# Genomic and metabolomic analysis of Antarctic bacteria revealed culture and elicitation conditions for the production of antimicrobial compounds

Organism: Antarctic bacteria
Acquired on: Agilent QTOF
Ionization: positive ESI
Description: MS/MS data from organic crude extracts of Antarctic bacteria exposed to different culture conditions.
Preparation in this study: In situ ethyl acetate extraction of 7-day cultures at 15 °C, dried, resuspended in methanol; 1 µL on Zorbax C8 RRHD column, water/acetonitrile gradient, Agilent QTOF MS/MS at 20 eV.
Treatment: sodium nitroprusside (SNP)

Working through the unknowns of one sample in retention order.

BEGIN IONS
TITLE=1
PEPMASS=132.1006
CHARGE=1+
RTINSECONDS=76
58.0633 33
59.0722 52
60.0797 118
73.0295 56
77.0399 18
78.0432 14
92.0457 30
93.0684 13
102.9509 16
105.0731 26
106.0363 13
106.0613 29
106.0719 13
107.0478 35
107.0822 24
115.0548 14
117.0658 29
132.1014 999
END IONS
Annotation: Likely formula C6H13NO2 ([M+H]+, ion C6H14NO2+).

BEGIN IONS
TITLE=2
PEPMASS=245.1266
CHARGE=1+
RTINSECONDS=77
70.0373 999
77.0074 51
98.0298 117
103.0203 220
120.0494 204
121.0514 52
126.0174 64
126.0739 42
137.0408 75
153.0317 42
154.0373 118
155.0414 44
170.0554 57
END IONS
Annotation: Ion formula probably C14H17N2O2+. A better scan would help confirm this. Much of the strong signal is not assigned to this ion.

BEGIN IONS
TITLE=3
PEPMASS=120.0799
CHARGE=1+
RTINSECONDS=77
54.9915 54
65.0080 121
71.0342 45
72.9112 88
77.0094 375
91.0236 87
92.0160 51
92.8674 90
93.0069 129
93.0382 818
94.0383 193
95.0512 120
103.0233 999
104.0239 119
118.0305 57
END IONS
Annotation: Ion formula probably C8H10N+.

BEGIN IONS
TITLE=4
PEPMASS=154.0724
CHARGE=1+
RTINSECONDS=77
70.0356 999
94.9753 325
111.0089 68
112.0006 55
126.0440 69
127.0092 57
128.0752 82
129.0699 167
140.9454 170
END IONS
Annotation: Ion formula probably C5H8N5O+. A better scan would help confirm this.

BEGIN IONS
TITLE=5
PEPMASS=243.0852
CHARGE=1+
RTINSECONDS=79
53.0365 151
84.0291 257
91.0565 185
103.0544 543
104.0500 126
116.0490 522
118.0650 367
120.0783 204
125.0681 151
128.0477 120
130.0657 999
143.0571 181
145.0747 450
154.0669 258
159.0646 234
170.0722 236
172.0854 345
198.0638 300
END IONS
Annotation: Tentatively lumichrome, Cc1cc2nc3[nH]c(=O)[nH]c(=O)c3nc2cc1C (C12H10N4O2, [M+H]+). Class: Pteridines and derivatives.
Candidates for C12H10N4O2 [M+H]+, with the chance of each: 61% lumichrome, Cc1cc2nc3[nH]c(=O)[nH]c(=O)c3nc2cc1C; 4% 6,8-dimethyl-1H-benzo[g]pteridine-2,4-dione, Cc1cc(C)c2nc3c(=O)[nH]c(=O)[nH]c3nc2c1; 35% something else
Peak formulas, by exact mass: m/z 198.0638 C11H8N3O+ (CH3NO lost); m/z 172.0854 C10H10N3+ (C2HNO2 lost); m/z 159.0646 C8H7N4+ (C4H4O2 lost); m/z 145.0747 C9H9N2+ (C3H2N2O2 lost); m/z 143.0571 C4H7N4O2+; m/z 130.0657 C9H8N+; m/z 128.0477 C9H6N+; m/z 118.0650 C8H8N+; m/z 116.0490 C8H6N+; m/z 104.0500 C7H6N+; m/z 103.0544 C8H7+

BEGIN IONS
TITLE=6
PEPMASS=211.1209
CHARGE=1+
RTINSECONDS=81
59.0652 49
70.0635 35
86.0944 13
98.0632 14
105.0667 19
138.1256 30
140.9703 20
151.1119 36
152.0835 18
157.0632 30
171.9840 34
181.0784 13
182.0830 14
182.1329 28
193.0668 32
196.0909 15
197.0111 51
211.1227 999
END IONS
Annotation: The ion is C14H15N2+. A better scan would help confirm this.

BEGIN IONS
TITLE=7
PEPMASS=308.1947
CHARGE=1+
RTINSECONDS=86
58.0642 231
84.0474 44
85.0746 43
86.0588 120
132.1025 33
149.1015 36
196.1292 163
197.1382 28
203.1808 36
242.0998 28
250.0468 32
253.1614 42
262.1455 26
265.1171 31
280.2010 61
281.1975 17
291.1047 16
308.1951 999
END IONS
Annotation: Likely formula C16H25N3O3 ([M+H]+, ion C16H26N3O3+). A better scan would help confirm this.
Peak formulas, by exact mass: m/z 308.1951 C16H26N3O3+ precursor; m/z 280.2010 C15H26N3O2+ (CO lost); m/z 262.1455 C15H20NO3+ (CH6N2 lost); m/z 203.1808 C15H23+; m/z 132.1025 C6H14NO2+; m/z 86.0588 C4H8NO+; m/z 85.0746 C4H9N2+; m/z 58.0642 C3H8N+

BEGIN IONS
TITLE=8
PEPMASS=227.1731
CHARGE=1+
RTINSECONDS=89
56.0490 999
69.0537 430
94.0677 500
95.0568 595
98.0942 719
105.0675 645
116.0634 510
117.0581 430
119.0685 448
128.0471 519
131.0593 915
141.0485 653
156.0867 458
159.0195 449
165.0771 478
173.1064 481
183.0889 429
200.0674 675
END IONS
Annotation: Ion formula probably C12H23N2O2+. A better scan would help confirm this. Much of the strong signal is not assigned to this ion.

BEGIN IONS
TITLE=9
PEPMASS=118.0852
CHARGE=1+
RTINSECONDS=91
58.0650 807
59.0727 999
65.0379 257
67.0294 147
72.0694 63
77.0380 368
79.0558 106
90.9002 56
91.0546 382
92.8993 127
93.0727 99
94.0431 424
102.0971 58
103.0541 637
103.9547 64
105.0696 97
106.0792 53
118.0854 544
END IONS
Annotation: The ion is C5H12NO2+.

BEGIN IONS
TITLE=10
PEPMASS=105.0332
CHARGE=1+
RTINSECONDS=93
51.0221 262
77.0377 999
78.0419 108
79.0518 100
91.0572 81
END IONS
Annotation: Ion formula probably C7H5O+. A better scan would help confirm this.
Candidates for C7H4O [M+H]+, with the chance of each: 11% bicyclo[4.1.0]hepta-1,3,5-trien-7-one, O=c1c2ccccc12; 4% C#CC=CC#CC=O (in silico); 85% something else
Peak formulas, by exact mass: m/z 77.0377 C6H5+ (CO lost); m/z 51.0221 C4H3+ (C3H2O lost)

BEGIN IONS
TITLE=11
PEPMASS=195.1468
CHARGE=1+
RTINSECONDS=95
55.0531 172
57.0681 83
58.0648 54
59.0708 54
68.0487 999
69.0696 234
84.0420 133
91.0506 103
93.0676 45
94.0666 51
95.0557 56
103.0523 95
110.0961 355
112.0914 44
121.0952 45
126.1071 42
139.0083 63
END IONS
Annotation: Ion formula probably C11H19N2O+.
Peak formulas, by exact mass: m/z 110.0961 C7H12N+ (C4H7NO lost); m/z 103.0523 C8H7+ (C3H12N2O lost); m/z 69.0696 C5H9+; m/z 68.0487 C4H6N+; m/z 58.0648 C3H8N+; m/z 57.0681 C4H9+; m/z 55.0531 C4H7+

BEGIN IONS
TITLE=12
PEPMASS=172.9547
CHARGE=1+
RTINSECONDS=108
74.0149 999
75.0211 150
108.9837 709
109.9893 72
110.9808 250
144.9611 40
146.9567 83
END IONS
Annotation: Ion formula probably C7H3Cl2O+.
Candidates for C7H4Cl2O2 [M+H-H2O]+, with the chance of each: 45% 2,6-dichlorobenzoic acid, O=C(O)c1c(Cl)cccc1Cl; 55% something else
Peak formulas, by exact mass: m/z 144.9611 C6H3Cl2+ (CO lost)

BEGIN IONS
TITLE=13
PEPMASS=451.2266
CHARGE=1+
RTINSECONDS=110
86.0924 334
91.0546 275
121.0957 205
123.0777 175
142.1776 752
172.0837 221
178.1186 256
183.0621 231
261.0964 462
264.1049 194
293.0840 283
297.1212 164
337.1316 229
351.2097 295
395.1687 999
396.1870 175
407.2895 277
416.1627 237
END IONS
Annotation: Likely formula C22H36O8 ([M+Na]+, ion C22H36NaO8+). This ion alone may not settle the call.
Peak formulas, by exact mass: m/z 395.1687 C18H28NaO8+ (C4H8 lost); m/z 351.2097 C18H32NaO5+; m/z 261.0964 C11H17O7+; m/z 183.0621 C7H12NaO4+; m/z 123.0777 C6H12NaO+; m/z 91.0546 C7H7+

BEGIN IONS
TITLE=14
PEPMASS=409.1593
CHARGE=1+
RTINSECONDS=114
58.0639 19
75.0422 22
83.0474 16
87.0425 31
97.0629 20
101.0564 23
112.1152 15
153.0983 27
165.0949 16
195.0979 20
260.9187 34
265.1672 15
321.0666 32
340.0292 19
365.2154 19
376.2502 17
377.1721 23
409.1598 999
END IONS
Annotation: Ion formula probably C22H26NaO6+. A better scan would help confirm this.

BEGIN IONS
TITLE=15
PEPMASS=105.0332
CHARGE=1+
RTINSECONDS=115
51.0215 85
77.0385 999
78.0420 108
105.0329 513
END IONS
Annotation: Ion formula probably C7H5O+. A better scan would help confirm this.
Candidates for C7H4O [M+H]+, with the chance of each: 11% bicyclo[4.1.0]hepta-1,3,5-trien-7-one, O=c1c2ccccc12; 4% C#CC=CC#CC=O (in silico); 85% something else
Peak formulas, by exact mass: m/z 105.0329 C7H5O+ precursor; m/z 77.0385 C6H5+ (CO lost); m/z 51.0215 C4H3+ (C3H2O lost)

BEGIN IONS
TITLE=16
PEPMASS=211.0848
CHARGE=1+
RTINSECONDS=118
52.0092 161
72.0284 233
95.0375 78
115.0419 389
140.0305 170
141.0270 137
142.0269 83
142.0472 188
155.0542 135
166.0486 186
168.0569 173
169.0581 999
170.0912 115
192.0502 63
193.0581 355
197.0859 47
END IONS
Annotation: Ion formula probably C13H11N2O+. A better scan would help confirm this. Much of the strong signal is not assigned to this ion.

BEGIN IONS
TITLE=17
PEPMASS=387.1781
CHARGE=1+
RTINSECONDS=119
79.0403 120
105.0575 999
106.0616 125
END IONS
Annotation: Ion formula probably C22H27O6+. A better scan would help confirm this. Much of the strong signal is not assigned to this ion.

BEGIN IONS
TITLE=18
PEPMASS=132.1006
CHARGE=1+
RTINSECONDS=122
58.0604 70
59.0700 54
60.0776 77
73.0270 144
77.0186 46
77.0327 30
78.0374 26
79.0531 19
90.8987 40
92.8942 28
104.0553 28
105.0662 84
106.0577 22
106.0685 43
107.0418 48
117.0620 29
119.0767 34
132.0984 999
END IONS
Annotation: Precursor loses C3H9N to 73.0270. Low-mass fragments fit 73.0270 C3H5O2+.

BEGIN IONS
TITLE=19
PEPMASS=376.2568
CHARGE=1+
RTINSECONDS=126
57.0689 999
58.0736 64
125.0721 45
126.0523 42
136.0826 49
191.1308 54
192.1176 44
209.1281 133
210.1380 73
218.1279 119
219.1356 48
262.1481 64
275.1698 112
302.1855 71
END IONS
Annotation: Tentatively CC(C)(C)C(=O)Nc1cc(NC(=O)C(C)(C)C)cc(NC(=O)C(C)(C)C)c1 (C21H33N3O3, [M+H]+).
Candidates for C21H33N3O3 [M+H]+, with the chance of each: 63% CC(C)(C)C(=O)Nc1cc(NC(=O)C(C)(C)C)cc(NC(=O)C(C)(C)C)c1; 7% CC(C)CC(=O)Nc1cc(NC(=O)C(C)(C)C)cc(NC(=O)C(C)(C)C)c1; 3% CC(C)(C)C(=O)Nc1cccc(NC(=O)C(C)(C)C)c1NC(=O)C(C)(C)C; 3% CC(C)(C)C(=O)Nc1ccc(NC(=O)C(C)(C)C)c(NC(=O)C(C)(C)C)c1; 24% something else
Peak formulas, by exact mass: m/z 302.1855 C17H24N3O2+ (C4H10O lost); m/z 218.1279 C12H16N3O+; m/z 209.1281 C11H17N2O2+; m/z 125.0721 C6H9N2O+; m/z 57.0689 C4H9+

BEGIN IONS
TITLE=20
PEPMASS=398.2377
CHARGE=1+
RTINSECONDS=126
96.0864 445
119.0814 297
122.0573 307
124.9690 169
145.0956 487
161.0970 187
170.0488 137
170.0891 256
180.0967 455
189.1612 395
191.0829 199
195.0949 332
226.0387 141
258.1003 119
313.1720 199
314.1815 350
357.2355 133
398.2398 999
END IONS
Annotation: Likely formula C21H33N3O3 ([M+Na]+, ion C21H33N3NaO3+). Class: Benzene and substituted derivatives. This ion alone may not settle the call.
Peak formulas, by exact mass: m/z 398.2398 C21H33N3NaO3+ precursor; m/z 314.1815 C16H25N3NaO2+ (C5H8O lost); m/z 170.0891 C5H13N3NaO2+; m/z 161.0970 C11H13O+; m/z 145.0956 C6H13N2O2+

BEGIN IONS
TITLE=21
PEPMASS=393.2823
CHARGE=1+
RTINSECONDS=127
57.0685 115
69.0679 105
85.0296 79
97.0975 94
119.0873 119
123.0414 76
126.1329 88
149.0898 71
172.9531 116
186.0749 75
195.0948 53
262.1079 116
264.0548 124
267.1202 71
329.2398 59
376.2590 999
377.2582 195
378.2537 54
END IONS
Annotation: Tentatively CC(C)(C)C(=O)Nc1cc(NC(=O)C(C)(C)C)cc(NC(=O)C(C)(C)C)c1 (C21H33N3O3, [M+NH4]+). Class: Benzene and substituted derivatives. A better scan would help confirm this.
Candidates for C21H33N3O3 [M+NH4]+, with the chance of each: 59% CC(C)(C)C(=O)Nc1cc(NC(=O)C(C)(C)C)cc(NC(=O)C(C)(C)C)c1; 4% N-[3,5-bis(2-methylbutanoylamino)phenyl]-2-methylbutanamide, CCC(C)C(=O)Nc1cc(NC(=O)C(C)CC)cc(NC(=O)C(C)CC)c1; 37% something else
Peak formulas, by exact mass: m/z 376.2590 C21H34N3O3+ (NH3 lost); m/z 85.0296 C4H5O2+; m/z 57.0685 C4H9+

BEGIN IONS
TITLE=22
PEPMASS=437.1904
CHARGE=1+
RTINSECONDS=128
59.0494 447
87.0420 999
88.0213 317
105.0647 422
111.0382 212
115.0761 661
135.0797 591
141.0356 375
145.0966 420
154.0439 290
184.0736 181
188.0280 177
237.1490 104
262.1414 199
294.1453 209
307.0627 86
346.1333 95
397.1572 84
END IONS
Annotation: Ion formula probably C24H30NaO6+. This ion alone may not settle the call.

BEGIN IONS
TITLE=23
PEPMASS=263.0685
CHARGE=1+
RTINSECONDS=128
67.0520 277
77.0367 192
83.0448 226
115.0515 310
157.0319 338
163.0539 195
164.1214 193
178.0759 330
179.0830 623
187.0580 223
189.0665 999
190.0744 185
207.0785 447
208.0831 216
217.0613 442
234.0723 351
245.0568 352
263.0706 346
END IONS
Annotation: Precursor loses H2O to 245.0568.

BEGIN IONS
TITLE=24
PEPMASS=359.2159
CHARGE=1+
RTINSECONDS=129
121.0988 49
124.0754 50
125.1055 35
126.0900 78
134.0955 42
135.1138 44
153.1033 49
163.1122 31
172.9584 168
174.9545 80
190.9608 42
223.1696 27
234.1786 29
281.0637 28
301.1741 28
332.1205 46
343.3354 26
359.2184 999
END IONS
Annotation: Low-mass fragments fit 153.1033 C8H13N2O+.

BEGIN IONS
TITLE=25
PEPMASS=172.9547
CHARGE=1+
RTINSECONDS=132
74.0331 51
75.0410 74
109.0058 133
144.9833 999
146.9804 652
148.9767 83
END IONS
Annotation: Likely inorganic or metal-containing ion.
